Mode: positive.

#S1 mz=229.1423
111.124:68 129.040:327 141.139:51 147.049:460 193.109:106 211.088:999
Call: Best ion formula, uncertain: C12H21O4+. This scan alone may not settle the call. Some main peaks are unassigned, so the spectrum may be mixed. Observed at 7 s.

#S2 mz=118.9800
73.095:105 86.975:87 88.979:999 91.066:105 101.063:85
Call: Reads as inorganic or metal-containing ion. Estimated probability 0.80. Observed at 19 s.

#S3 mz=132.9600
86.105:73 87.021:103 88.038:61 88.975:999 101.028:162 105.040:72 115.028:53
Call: Reads as inorganic or metal-containing ion. This scan alone may not settle the call. Estimated probability 0.78. Observed at 26 s.

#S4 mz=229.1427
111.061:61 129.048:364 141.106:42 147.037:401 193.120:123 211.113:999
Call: Best ion formula, uncertain: C12H21O4+. This scan alone may not settle the call. Some main peaks are unassigned, so the spectrum may be mixed. Observed at 49 s.

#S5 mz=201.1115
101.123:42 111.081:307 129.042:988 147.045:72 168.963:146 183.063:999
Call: Best ion formula, uncertain: C10H17O4+. This scan alone may not settle the call. Some main peaks are unassigned, so the spectrum may be mixed. Observed at 70 s.

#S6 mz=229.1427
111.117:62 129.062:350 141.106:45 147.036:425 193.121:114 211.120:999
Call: Best ion formula, uncertain: C12H21O4+. This scan alone may not settle the call. Some main peaks are unassigned, so the spectrum may be mixed. Observed at 76 s.

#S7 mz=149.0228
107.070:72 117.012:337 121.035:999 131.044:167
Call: Best ion formula, uncertain: C8H5O3+. This scan alone may not settle the call. Some main peaks are unassigned, so the spectrum may be mixed. Observed at 86 s.

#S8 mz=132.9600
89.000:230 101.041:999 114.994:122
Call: Reads as inorganic or metal-containing ion. This scan alone may not settle the call. Estimated probability 0.78. Observed at 87 s.

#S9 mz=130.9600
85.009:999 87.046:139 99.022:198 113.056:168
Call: Reads as inorganic or metal-containing ion. This scan alone may not settle the call. Estimated probability 0.78. Observed at 88 s.

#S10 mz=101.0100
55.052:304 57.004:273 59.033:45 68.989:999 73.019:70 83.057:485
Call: Reads as inorganic or metal-containing ion. This scan alone may not settle the call. Estimated probability 0.78. Observed at 88 s.

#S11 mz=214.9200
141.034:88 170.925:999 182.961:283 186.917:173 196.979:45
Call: Reads as inorganic or metal-containing ion. This scan alone may not settle the call. Estimated probability 0.78. Observed at 95 s.

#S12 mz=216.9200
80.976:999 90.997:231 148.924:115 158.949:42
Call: Reads as inorganic or metal-containing ion. This scan alone may not settle the call. Estimated probability 0.78. Observed at 104 s.

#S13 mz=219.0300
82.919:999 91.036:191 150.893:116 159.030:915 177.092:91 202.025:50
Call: Reads as inorganic or metal-containing ion. This scan alone may not settle the call. Estimated probability 0.78. Observed at 107 s.

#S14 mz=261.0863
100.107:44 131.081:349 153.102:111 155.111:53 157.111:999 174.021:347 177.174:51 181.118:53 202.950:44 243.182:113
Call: [M+Na]+ of C8H18N2O4S, probably 4-(2-Hydroxyethyl)-1-piperazineethanesulfonic acid, O=S(=O)(O)CCN1CCN(CCO)CC1. Likely class: Diazinanes. This scan alone may not settle the call. Estimated probability 0.86. Observed at 109 s.
Possible structures for C8H18N2O4S [M+Na]+ (probability): 4-(2-Hydroxyethyl)-1-piperazineethanesulfonic acid, O=S(=O)(O)CCN1CCN(CCO)CC1 0.86; other 0.14
Peak assignments: 181.118: C6H17N2O4+ (C2HNaS lost); 174.021: C6H8NO3S+ (C2H10NNaO lost); 153.102: C8H13N2O+; 131.081: C5H11N2O2+

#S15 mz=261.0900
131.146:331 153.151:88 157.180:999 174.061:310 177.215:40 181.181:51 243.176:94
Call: The ion is C8H18N2NaO4S+. This scan alone may not settle the call. Some main peaks are unassigned, so the spectrum may be mixed. Observed at 110 s.

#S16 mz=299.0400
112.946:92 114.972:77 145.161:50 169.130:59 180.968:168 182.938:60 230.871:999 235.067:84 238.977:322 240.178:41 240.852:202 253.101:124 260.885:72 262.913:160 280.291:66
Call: Reads as inorganic or metal-containing ion. Estimated probability 0.65. Observed at 110 s.

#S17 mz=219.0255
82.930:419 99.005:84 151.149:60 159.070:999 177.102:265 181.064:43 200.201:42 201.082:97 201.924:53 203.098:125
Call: Reads as inorganic or metal-containing ion. This scan alone may not settle the call. Estimated probability 0.77. Observed at 115 s.

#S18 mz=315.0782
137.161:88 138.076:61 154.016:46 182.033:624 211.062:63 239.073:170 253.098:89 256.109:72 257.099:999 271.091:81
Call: Best ion formula, uncertain: C10H16N2NaO8+. This scan alone may not settle the call. Some main peaks are unassigned, so the spectrum may be mixed. Observed at 117 s.

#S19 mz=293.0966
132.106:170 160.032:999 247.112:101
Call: The ion is C10H17N2O8+. This scan alone may not settle the call. Observed at 121 s.

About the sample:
Organism or sample type: Homo sapiens
Mass spectrometer: LTQ Orbitrap Velos (Thermo Scientific)
Run details: material: maternal plasma
Data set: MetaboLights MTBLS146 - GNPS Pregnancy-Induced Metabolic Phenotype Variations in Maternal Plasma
